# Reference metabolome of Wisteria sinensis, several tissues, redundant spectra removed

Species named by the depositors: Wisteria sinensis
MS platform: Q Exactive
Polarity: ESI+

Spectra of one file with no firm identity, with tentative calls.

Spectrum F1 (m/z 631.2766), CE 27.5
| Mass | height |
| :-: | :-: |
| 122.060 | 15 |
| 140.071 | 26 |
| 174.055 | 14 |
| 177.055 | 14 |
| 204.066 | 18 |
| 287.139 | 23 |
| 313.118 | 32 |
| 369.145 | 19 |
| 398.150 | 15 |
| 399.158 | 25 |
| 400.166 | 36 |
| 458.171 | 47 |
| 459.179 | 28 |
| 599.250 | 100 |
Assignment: [M+H]+ of C34H38N4O8; a weak lead is C=CC1=C(C)C(=Cc2[nH]c(C3c4[nH]c(CC5NC(=O)C(C)=C5CCO)c(C)c4C(=O)C3C(=O)OC)c(CCC(=O)O)c2C)NC1=O or something close to it. Confidence 0.51.
Annotated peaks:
  599.250 C33H35N4O7+ (loss of CH4O)
  459.179 C26H25N3O5+•
  458.171 C26H24N3O5+ (loss of C8H15NO3)
  400.166 C24H22N3O3+
  398.150 C24H20N3O3+
  369.145 C20H21N2O5+
  313.118 C17H17N2O4+
  287.139 C16H19N2O3+
  204.066 C11H10NO3+
  177.055 C10H9O3+
  174.055 C10H8NO2+
  140.071 C7H10NO2+
  122.060 C7H8NO+
Possible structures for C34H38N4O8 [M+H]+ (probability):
  C=CC1=C(C)C(=Cc2[nH]c(C3c4[nH]c(CC5NC(=O)C(C)=C5CCO)c(C)c4C(=O)C3C(=O)OC)c(CCC(=O)O)c2C)NC1=O 38%
  C=CC1=C(C)C(c2[nH]c(C3c4[nH]c(Cc5[nH]c(C=O)c(C)c5CCO)c(C)c4C(=O)C3C(=O)OC)c(CCC(=O)O)c2C)NC1=O 6%
  none of these 56%

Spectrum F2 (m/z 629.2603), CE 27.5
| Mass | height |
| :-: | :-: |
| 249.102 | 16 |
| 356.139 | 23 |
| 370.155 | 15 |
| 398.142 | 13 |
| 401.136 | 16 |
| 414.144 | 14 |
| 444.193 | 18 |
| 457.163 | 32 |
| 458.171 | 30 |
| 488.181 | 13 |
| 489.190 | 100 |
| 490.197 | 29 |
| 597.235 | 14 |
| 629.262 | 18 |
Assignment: Tentative formulas, best first: C34H37N4O8+ 0.32. Neutral losses: CH4O to 597.235.

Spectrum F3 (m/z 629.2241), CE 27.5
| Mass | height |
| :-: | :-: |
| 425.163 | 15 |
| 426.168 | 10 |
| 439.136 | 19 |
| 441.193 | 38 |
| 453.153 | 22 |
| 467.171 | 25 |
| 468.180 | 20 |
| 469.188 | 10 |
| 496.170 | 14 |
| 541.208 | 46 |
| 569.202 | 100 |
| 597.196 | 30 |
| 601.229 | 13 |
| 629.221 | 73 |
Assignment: Best ion formula, uncertain: C33H33N4O9+. Confidence 0.59.
Annotated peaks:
  629.221 C33H33N4O9+ (precursor)
  601.229 C32H33N4O8+ (loss of CO)
  569.202 C31H29N4O7+ (loss of C2H4O2)
  541.208 C30H29N4O6+ (loss of C3H4O3)
  496.170 C25H26N3O8+ (loss of C8H7NO)
  469.188 C27H25N4O4+ (loss of C6H8O5)
  467.171 C27H23N4O4+ (loss of C6H10O5)
  453.153 C23H23N3O7+•
  441.193 C26H25N4O3+ (loss of C7H8O6)
  425.163 C27H23NO4+•

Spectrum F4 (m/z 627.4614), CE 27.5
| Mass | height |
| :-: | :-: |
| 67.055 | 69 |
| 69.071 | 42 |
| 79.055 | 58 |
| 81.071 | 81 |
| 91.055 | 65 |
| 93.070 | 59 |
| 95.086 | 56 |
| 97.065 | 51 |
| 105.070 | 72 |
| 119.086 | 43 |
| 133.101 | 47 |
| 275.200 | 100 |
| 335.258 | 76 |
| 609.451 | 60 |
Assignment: Best ion formula, uncertain: C39H63O6+.
Annotated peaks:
  609.451 C39H61O5+ (loss of H2O)
  335.258 C21H35O3+
  275.200 C18H27O2+
  133.101 C10H13+
  119.086 C9H11+
  105.070 C8H9+
  97.065 C6H9O+
  95.086 C7H11+
  93.070 C7H9+
  91.055 C7H7+
  81.071 C6H9+
  79.055 C6H7+
  69.071 C5H9+
  67.055 C5H7+

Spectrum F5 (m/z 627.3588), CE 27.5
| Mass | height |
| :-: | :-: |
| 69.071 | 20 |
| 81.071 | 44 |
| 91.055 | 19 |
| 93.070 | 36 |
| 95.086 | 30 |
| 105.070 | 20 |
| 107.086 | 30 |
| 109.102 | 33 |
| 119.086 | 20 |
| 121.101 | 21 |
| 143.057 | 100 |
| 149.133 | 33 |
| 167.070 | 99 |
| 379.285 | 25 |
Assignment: Fragments with one fitting formula: 149.133 C11H17+, 121.101 C9H13+, 119.086 C9H11+, 109.102 C8H13+, 107.086 C8H11+, 105.070 C8H9+, 95.086 C7H11+, 93.070 C7H9+, 91.055 C7H7+. Often a marker: 91.055 (benzyl or tropylium); isomers are possible.

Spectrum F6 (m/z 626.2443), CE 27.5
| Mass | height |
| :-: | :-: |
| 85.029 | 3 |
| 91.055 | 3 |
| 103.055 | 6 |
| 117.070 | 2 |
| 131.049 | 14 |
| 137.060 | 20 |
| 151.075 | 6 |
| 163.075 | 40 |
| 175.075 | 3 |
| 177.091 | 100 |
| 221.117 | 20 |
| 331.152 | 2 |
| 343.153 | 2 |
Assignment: C29H40NO14+; most likely C29H36O14 as [M+NH4]+. No structure assigned. Confidence 0.88.
Annotated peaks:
  221.117 C13H17O3+
  177.091 C11H13O2+
  163.075 C10H11O2+
  151.075 C9H11O2+
  137.060 C8H9O2+
  131.049 C9H7O+
  103.055 C8H7+
Possible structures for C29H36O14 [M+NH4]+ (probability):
  COc1cc(C2Oc3c(OC)cc(CCCO)cc3C2COC2OC(COC(=O)CC(=O)O)C(O)C(O)C2O)ccc1O (in silico) 19%
  none of these 81%

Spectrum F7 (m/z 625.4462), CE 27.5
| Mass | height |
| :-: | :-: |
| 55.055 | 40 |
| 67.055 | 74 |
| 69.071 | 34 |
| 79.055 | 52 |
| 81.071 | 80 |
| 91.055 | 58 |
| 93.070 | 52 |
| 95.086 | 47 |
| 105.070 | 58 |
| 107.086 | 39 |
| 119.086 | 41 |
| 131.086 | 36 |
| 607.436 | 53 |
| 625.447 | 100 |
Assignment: Best ion formula, uncertain: C39H61O6+. Confidence 0.81.
Annotated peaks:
  625.447 C39H61O6+ (precursor)
  607.436 C39H59O5+ (loss of H2O)
  131.086 C10H11+
  119.086 C9H11+
  107.086 C8H11+
  105.070 C8H9+
  95.086 C7H11+
  93.070 C7H9+
  91.055 C7H7+
  81.071 C6H9+
  79.055 C6H7+
  69.071 C5H9+
  67.055 C5H7+
  55.055 C4H7+

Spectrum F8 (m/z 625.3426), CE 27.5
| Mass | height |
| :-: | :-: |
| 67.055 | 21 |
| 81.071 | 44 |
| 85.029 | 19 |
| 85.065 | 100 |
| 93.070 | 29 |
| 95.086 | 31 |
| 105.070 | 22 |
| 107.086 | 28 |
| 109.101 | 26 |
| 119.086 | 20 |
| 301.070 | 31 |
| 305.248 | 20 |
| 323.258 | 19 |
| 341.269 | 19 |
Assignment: Fragments with one fitting formula: 119.086 C9H11+, 109.101 C8H13+, 107.086 C8H11+, 105.070 C8H9+, 95.086 C7H11+, 93.070 C7H9+.

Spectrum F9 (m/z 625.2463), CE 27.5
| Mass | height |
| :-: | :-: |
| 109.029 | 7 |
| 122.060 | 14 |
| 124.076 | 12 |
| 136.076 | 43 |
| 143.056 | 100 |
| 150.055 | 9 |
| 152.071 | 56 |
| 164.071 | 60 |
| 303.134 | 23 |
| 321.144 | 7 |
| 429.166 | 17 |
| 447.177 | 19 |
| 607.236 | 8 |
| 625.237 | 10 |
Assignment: Fragments with one fitting formula: 152.071 C8H10NO2+, 136.076 C8H10NO+, 124.076 C7H10NO+, 122.060 C7H8NO+, 109.029 C6H5O2+. Often a marker: 136.076 (tyrosine immonium); isomers are possible.

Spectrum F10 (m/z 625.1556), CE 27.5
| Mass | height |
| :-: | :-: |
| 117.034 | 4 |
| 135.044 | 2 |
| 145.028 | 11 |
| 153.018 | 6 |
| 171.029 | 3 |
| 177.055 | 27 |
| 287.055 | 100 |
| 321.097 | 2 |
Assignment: [M+H]+ of C31H28O14; a weak lead is COc1cc(C=CC(=O)OCC2OC(Oc3cc(O)c4c(=O)cc(-c5ccc(O)c(O)c5)oc4c3)C(O)C(O)C2O)ccc1O or something close to it. Confidence 0.52.
Annotated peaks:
  287.055 C15H11O6+
  177.055 C10H9O3+
  153.018 C7H5O4+
  145.028 C9H5O2+
  117.034 C8H5O+
Possible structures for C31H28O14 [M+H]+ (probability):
  COc1cc(C=CC(=O)OCC2OC(Oc3cc(O)c4c(=O)cc(-c5ccc(O)c(O)c5)oc4c3)C(O)C(O)C2O)ccc1O 11%
  none of these 89%

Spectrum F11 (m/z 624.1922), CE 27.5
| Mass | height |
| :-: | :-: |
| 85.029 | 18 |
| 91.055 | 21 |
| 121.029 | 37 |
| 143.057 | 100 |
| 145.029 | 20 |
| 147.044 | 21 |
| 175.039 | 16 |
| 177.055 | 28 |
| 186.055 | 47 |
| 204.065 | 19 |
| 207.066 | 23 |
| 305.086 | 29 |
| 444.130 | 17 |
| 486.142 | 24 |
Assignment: Best ion formula, uncertain: C28H34NO15+. Confidence 0.82.
Annotated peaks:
  444.130 C22H22NO9+ (loss of C6H12O6)
  207.066 C11H11O4+
  204.065 C11H10NO3+
  186.055 C11H8NO2+
  177.055 C10H9O3+
  175.039 C10H7O3+
  147.044 C9H7O2+
  145.029 C9H5O2+
  121.029 C7H5O2+
  91.055 C7H7+
  85.029 C4H5O2+

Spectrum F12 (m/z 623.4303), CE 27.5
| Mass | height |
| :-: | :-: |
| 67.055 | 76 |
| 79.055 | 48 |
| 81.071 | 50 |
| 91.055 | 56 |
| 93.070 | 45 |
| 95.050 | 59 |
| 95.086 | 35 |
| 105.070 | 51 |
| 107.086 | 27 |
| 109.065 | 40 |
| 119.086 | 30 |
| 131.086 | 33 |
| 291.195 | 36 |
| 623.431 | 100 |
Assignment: Best ion formula, uncertain: C39H59O6+. Confidence 0.79.
Annotated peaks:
  623.431 C39H59O6+ (precursor)
  291.195 C18H27O3+
  131.086 C10H11+
  119.086 C9H11+
  109.065 C7H9O+
  107.086 C8H11+
  105.070 C8H9+
  95.086 C7H11+
  95.050 C6H7O+
  93.070 C7H9+
  91.055 C7H7+
  81.071 C6H9+
  79.055 C6H7+
  67.055 C5H7+

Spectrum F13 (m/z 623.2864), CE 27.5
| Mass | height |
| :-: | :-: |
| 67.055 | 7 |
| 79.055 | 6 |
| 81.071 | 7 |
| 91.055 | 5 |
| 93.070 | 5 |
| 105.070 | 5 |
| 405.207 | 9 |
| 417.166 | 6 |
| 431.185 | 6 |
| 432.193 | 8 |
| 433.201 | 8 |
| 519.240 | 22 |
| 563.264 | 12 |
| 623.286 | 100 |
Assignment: Best ion formula, uncertain: C36H39N4O6+. Confidence 0.51.
Annotated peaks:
  623.286 C36H39N4O6+ (precursor)
  563.264 C34H35N4O4+ (loss of C2H4O2)
  519.240 C32H31N4O3+ (loss of C4H8O3)
  433.201 C27H29O5+ (loss of C9H10N4O)
  105.070 C8H9+
  93.070 C7H9+
  91.055 C7H7+
  81.071 C6H9+
  79.055 C6H7+
  67.055 C5H7+

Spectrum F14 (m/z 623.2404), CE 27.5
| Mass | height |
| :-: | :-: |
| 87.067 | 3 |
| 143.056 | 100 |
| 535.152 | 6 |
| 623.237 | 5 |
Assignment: Tentative formulas, best first: C24H39N4O15+ 0.39.

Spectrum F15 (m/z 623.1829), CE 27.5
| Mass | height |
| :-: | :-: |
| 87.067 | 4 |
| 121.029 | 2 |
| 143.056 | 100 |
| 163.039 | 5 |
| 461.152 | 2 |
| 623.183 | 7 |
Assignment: Tentative formulas, best first: C26H31N4O14+ 0.09.

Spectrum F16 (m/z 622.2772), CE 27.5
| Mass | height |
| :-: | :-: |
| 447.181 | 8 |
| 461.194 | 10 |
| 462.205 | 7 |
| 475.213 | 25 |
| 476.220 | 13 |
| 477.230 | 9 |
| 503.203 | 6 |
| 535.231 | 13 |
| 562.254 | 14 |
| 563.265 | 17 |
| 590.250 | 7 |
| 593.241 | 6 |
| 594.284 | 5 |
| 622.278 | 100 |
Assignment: Neutral losses: CO to 594.284, C6H10O4 to 476.220.

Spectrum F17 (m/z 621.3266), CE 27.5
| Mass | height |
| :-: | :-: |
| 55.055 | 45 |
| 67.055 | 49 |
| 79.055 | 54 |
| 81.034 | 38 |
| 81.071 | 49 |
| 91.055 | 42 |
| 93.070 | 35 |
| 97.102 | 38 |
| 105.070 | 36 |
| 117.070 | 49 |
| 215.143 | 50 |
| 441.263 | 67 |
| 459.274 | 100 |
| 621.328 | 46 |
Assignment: Best ion formula, uncertain: C33H49O11+. Confidence 0.77.
Annotated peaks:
  621.328 C33H49O11+ (precursor)
  459.274 C27H39O6+ (loss of C6H10O5)
  441.263 C27H37O5+ (loss of C6H12O6)
  215.143 C15H19O+
  117.070 C9H9+
  105.070 C8H9+
  97.102 C7H13+
  93.070 C7H9+
  91.055 C7H7+
  81.071 C6H9+
  81.034 C5H5O+
  79.055 C6H7+
  67.055 C5H7+
  55.055 C4H7+

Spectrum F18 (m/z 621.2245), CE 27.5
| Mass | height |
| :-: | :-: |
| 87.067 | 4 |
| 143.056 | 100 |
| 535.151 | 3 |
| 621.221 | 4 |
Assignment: Tentative formulas, best first: C24H37N4O15+ 0.19.

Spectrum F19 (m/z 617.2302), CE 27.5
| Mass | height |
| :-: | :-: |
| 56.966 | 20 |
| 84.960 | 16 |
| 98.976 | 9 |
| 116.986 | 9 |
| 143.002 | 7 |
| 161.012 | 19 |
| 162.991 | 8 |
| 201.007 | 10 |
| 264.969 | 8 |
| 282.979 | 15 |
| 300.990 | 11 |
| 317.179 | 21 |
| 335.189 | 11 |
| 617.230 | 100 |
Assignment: Not annotated.

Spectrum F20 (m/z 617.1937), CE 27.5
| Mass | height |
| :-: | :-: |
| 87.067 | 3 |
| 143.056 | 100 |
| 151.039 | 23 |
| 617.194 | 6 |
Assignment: Tentative formulas, best first: C24H33N4O15+ 0.21.

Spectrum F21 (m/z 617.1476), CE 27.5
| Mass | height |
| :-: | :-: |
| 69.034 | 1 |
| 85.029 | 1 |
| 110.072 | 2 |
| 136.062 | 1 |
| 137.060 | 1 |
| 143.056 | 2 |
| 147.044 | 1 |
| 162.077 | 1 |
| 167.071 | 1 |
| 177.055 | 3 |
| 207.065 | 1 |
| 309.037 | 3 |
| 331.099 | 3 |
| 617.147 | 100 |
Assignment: Fragments with one fitting formula: 167.071 C9H11O3+, 162.077 C7H8N5+, 137.060 C8H9O2+, 136.062 C5H6N5+, 110.072 C5H8N3+. Often a marker: 136.062 (protonated adenine), 110.072 (histidine immonium); isomers are possible.

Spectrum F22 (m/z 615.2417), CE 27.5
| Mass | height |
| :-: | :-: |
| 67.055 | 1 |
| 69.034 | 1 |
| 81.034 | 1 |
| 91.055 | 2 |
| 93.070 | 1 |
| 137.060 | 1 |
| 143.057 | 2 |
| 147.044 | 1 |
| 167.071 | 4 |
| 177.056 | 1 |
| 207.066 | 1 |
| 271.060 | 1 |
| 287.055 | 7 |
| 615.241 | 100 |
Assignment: Best ion formula, uncertain: C30H40NaO12+. Confidence 0.63.
Annotated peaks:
  615.241 C30H40NaO12+ (precursor)
  287.055 C15H11O6+
  271.060 C15H11O5+
  207.066 C11H11O4+
  177.056 C10H9O3+
  167.071 C9H11O3+
  147.044 C9H7O2+
  137.060 C8H9O2+
  93.070 C7H9+
  91.055 C7H7+
  81.034 C5H5O+
  69.034 C4H5O+
  67.055 C5H7+

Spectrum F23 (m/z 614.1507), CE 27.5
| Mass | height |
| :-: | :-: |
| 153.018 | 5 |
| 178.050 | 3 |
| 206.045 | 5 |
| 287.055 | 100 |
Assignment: Best ion formula, uncertain: C29H28NO14+. Confidence 0.68.
Annotated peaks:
  287.055 C15H11O6+
  206.045 C10H8NO4+
  153.018 C7H5O4+

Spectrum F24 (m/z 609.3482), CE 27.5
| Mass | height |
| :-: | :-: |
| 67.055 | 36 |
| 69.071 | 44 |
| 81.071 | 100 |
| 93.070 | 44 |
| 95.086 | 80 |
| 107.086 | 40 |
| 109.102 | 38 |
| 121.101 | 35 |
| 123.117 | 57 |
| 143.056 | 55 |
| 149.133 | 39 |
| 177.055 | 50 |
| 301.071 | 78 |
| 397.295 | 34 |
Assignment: Fragments with one fitting formula: 149.133 C11H17+, 123.117 C9H15+, 121.101 C9H13+, 109.102 C8H13+, 107.086 C8H11+, 95.086 C7H11+, 93.070 C7H9+.

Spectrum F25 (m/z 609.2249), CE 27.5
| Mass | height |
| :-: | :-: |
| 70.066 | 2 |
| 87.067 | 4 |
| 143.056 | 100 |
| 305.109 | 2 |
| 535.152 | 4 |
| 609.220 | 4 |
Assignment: Tentative formulas, best first: C23H37N4O15+ 0.37.

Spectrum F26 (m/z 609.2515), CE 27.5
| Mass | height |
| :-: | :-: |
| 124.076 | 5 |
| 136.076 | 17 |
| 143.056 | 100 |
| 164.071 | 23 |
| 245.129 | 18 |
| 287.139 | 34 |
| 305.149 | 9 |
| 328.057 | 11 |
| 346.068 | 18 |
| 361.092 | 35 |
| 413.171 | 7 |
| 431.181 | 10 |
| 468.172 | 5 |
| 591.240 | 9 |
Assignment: Fragments with one fitting formula: 136.076 C8H10NO+, 124.076 C7H10NO+. Often a marker: 136.076 (tyrosine immonium); isomers are possible.

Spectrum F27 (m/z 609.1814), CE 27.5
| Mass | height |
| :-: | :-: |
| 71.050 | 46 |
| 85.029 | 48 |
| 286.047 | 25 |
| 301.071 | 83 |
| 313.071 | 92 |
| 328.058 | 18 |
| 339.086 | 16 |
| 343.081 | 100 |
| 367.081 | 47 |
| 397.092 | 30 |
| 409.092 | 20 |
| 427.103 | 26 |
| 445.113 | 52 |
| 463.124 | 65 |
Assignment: [M+H]+ of C28H32O15; a weak lead is COc1cc(-c2cc(=O)c3c(O)c(C4OC(CO)C(O)C(O)C4OC4OC(C)C(O)C(O)C4O)c(O)cc3o2)ccc1O or something close to it. Confidence 0.52.
Annotated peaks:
  463.124 C22H23O11+ (loss of C6H10O4)
  445.113 C22H21O10+ (loss of C6H12O5)
  427.103 C22H19O9+ (loss of C6H14O6)
  397.092 C21H17O8+
  367.081 C20H15O7+
  343.081 C18H15O7+
  339.086 C19H15O6+
  328.058 C17H12O7+•
  313.071 C17H13O6+
  301.071 C16H13O6+
  286.047 C15H10O6+•
  85.029 C4H5O2+
  71.050 C4H7O+
Possible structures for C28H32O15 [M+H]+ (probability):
  COc1cc(-c2cc(=O)c3c(O)c(C4OC(CO)C(O)C(O)C4OC4OC(C)C(O)C(O)C4O)c(O)cc3o2)ccc1O 8%
  COc1ccc(-c2cc(=O)c3c(O)c(C4OC(CO)C(O)C(O)C4OC4OC(C)C(O)C(O)C4O)c(O)cc3o2)cc1O (in silico) 5%
  COc1cc2oc(-c3ccc(O)c(O)c3)cc(=O)c2c(O)c1C1OC(CO)C(O)C(O)C1OC1OC(C)C(O)C(O)C1O 3%
  none of these 84%

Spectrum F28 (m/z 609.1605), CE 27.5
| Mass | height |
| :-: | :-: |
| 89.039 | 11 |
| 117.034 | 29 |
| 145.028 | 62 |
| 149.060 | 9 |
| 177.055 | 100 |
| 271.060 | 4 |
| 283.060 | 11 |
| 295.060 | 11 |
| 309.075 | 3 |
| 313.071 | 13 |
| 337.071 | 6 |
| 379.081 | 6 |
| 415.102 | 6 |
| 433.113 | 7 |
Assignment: [M+H]+ of C31H28O13; a weak lead is COc1cc(C=CC(=O)OC2C(c3c(O)cc(O)c4c(=O)cc(-c5ccc(O)cc5)oc34)OC(CO)C(O)C2O)ccc1O or something close to it. Class: Flavonoids. Confidence 0.52.
Annotated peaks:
  433.113 C21H21O10+ (loss of C10H8O3)
  415.102 C21H19O9+ (loss of C10H10O4)
  379.081 C21H15O7+
  337.071 C19H13O6+
  313.071 C17H13O6+
  295.060 C17H11O5+
  283.060 C16H11O5+
  177.055 C10H9O3+
  149.060 C9H9O2+
  145.028 C9H5O2+
  117.034 C8H5O+
  89.039 C7H5+

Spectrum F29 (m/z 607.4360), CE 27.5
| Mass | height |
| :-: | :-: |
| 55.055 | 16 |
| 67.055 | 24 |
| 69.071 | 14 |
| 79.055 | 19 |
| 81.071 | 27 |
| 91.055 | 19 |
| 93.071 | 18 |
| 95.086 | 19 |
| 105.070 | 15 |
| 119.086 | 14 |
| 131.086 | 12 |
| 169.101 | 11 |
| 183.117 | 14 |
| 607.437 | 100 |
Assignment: Fragments with one fitting formula: 169.101 C13H13+, 131.086 C10H11+, 119.086 C9H11+, 105.070 C8H9+, 95.086 C7H11+.
